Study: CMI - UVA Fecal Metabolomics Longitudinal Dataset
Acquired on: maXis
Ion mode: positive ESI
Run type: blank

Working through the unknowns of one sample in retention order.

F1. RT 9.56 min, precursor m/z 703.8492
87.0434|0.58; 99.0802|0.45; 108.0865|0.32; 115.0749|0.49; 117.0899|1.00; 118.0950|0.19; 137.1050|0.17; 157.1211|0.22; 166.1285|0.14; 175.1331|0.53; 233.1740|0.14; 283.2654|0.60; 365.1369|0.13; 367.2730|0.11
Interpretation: By mass alone: 87.0434 C4H7O2+.

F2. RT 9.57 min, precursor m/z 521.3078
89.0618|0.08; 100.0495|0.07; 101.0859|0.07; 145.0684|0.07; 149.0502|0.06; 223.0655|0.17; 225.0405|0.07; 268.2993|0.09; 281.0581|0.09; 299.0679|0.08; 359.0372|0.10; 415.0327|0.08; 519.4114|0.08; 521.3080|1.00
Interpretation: By mass alone: 100.0495 C3H6N3O+.

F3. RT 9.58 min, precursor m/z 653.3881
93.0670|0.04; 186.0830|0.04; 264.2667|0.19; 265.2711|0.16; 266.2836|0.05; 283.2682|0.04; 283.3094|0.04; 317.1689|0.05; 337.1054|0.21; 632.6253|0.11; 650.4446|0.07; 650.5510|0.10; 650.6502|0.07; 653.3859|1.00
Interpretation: Best ion formula, uncertain: C35H57O11+. This scan alone may not settle the call.

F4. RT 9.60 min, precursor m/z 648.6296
81.0692|0.05 C6H9+; 252.2708|0.06; 264.2695|1.00 C18H34N+; 265.2700|0.13; 282.2763|0.16; 337.1042|0.20; 630.6198|0.21 C42H80NO2+ (loss of H2O); 631.6250|0.14; 632.6449|0.04
Interpretation: Tentatively the lipid Cer 42:2;O2 (C42H81NO3, [M+H]+). (p = 0.58)

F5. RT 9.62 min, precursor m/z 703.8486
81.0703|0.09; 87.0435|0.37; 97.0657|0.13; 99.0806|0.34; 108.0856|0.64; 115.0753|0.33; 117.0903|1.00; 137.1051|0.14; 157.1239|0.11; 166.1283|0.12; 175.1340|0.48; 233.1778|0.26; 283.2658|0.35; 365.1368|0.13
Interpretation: By mass alone: 97.0657 C6H9O+, 87.0435 C4H7O2+, 81.0703 C6H9+.

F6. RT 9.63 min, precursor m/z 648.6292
109.0982|0.04; 252.2678|0.09 C17H34N+; 264.2688|1.00 C18H34N+; 265.2728|0.21; 282.2820|0.12; 337.1063|0.11; 612.6041|0.04 C42H78NO+ (loss of 2 H2O); 630.6187|0.21 C42H80NO2+ (loss of H2O); 631.6168|0.12; 632.6241|0.04
Interpretation: Tentatively the lipid Cer 42:2;O2 (C42H81NO3, [M+H]+). (p = 0.59)

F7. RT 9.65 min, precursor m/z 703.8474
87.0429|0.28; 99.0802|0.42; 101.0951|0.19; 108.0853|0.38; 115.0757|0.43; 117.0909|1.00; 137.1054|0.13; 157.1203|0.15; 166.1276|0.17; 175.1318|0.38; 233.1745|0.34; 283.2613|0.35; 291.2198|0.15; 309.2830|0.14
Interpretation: By mass alone: 115.0757 C6H11O2+.

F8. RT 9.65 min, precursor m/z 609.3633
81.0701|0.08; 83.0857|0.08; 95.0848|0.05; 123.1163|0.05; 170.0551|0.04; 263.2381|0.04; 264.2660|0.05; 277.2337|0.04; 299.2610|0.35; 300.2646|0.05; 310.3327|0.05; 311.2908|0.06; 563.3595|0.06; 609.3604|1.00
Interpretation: Best ion formula, uncertain: C33H53O10+. The call may need more than this one scan.

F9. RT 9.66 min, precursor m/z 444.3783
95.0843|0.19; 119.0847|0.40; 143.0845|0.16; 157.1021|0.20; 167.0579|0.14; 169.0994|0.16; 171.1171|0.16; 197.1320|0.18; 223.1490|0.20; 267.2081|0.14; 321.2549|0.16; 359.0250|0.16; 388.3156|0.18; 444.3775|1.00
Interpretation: Precursor loses C4H8 to 388.3156. By mass alone: 171.1171 C13H15+, 157.1021 C12H13+.

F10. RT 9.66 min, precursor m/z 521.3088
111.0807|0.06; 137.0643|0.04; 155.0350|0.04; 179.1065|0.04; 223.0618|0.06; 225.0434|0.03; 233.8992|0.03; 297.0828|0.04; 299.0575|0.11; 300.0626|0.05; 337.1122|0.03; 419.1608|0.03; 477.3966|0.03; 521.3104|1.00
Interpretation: By mass alone: 111.0807 C7H11O+.

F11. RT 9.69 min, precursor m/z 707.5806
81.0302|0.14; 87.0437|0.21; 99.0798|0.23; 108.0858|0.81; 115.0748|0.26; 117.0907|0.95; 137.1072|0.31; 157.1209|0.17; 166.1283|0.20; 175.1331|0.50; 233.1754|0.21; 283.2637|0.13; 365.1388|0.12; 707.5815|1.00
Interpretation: By mass alone: 137.1072 C8H13N2+, 87.0437 C4H7O2+.

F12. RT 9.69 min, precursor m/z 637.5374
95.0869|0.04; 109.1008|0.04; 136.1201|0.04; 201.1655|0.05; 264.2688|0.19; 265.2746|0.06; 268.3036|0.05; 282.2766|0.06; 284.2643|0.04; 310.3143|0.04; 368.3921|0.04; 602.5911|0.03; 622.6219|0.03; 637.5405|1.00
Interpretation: By mass alone: 109.1008 C8H13+.

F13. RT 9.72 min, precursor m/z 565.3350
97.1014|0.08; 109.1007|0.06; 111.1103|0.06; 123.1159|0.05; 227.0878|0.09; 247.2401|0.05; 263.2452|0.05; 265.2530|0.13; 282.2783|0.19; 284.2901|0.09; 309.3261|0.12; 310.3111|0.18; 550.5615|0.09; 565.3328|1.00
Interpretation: By mass alone: 109.1007 C8H13+, 97.1014 C7H13+.

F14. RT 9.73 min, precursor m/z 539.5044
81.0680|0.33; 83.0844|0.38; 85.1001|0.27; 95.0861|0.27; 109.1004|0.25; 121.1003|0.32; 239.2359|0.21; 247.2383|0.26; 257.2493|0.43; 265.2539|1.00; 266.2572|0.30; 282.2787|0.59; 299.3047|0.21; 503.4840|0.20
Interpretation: The ion is C34H67O4+. This scan alone may not settle the call.

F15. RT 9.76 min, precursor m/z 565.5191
83.0850|0.17 C6H11+; 97.1000|0.24; 121.1005|0.20 C9H13+; 135.1178|0.13 C10H15+; 149.1312|0.14; 247.2425|0.22 C18H31+; 265.2517|1.00 C18H33O+; 266.2555|0.20; 282.2801|0.17; 283.2597|0.13; 299.3087|0.12; 310.3121|0.11; 529.5092|0.13; 562.4852|0.15
Interpretation: The ion is C36H69O4+. This scan alone may not settle the call. (p = 0.98)
